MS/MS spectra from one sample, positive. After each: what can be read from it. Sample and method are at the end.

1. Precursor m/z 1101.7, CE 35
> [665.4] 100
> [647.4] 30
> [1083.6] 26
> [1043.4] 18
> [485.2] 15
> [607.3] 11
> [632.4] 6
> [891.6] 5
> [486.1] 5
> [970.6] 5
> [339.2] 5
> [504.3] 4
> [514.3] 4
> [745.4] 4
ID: [M+H]+ of C60H92N8O11; a weak lead is Aureobasidin A, CCC(C)C1NC(=O)C2CCCN2C(=O)C(Cc2ccccc2)N(C)C(=O)C(Cc2ccccc2)NC(=O)C(C(C)C)N(C)C(=O)C(C(C)CC)OC(=O)C(C(C)(C)O)N(C)C(=O)C(CC(C)C)NC(=O)C(C(C)C)N(C)C1=O or something close to it. A better scan would help confirm this. Confidence 0.52. It comes off at 1.9 min.
Candidates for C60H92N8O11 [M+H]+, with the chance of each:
  Aureobasidin A, CCC(C)C1NC(=O)C2CCCN2C(=O)C(Cc2ccccc2)N(C)C(=O)C(Cc2ccccc2)NC(=O)C(C(C)C)N(C)C(=O)C(C(C)CC)OC(=O)C(C(C)(C)O)N(C)C(=O)C(CC(C)C)NC(=O)C(C(C)C)N(C)C1=O: 52%
  CCC(C)C1OC(=O)C(C(C)(C)O)N(C)C(=O)C(CC(C)C)NC(=O)C(C(C)C)N(C)C(=O)C(CC(C)C)NC(=O)C2CCCN2C(=O)C(Cc2ccccc2)N(C)C(=O)C(Cc2ccccc2)NC(=O)C(C(C)C)N(C)C1=O: 7%
  CCC(C)C1NC(=O)C2CCCN2C(=O)C(Cc2ccccc2)N(C)C(=O)C(Cc2ccccc2)NC(=O)C(C(C)C)N(C)C(=O)C(C(C)CC)OC(=O)C(C(O)CC)N(C)C(=O)C(CC(C)C)NC(=O)C(C(C)C)N(C)C1=O: 3%
  none of these: 38%

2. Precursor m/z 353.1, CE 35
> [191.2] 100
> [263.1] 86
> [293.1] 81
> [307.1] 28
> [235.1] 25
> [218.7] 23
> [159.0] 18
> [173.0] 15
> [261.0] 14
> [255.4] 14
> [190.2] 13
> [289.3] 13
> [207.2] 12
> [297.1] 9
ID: Ion formula probably C14H18NaO9+. This spectrum alone may not be enough to confirm it. It comes off at 6.2 min.

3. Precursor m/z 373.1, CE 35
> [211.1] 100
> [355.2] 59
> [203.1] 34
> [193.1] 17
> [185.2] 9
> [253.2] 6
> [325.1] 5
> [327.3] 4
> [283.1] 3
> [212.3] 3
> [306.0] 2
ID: Ion formula probably C15H26NaO9+. This spectrum alone may not be enough to confirm it. It comes off at 7.3 min.

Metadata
Species named by the depositors: Eucommia ulmoides
Acquired on: LTQ-FT (Thermo Fisher Scientific)
Sample metadata: organism: Eucommia ulmoides; isolate: KDRI2022_SE33_EU0001; tissue: leaf
Data set: Eucommia ulmoides leaf metabolite analysis
